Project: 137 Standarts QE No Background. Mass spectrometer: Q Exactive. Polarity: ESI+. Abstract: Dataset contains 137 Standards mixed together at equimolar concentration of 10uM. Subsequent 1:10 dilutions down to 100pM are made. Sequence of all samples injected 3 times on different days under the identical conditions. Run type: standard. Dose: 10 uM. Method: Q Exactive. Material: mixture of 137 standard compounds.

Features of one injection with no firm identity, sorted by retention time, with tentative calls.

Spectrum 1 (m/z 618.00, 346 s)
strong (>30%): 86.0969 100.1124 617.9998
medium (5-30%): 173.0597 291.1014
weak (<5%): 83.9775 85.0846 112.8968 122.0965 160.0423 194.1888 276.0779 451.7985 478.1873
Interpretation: Reads as inorganic or metal-containing ion. A better scan would help confirm this.

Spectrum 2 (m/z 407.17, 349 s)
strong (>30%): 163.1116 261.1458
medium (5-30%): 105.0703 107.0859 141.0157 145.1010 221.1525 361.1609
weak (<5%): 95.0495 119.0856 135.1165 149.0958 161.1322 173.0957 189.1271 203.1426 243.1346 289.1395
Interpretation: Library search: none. Formula: undetermined. By mass alone: 145.1010 C11H13+, 107.0859 C8H11+, 105.0703 C8H9+.

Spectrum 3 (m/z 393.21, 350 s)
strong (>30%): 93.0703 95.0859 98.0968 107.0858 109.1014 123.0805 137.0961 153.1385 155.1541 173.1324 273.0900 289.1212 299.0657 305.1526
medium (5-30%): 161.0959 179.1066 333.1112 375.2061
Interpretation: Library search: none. Formula: undetermined. By mass alone: 173.1324 C13H17+, 155.1541 C9H19N2+, 153.1385 C9H17N2+, 137.0961 C9H13O+, 123.0805 C8H11O+, 109.1014 C8H13+, 107.0858 C8H11+, 98.0968 C6H12N+, 95.0859 C7H11+, 93.0703 C7H9+.
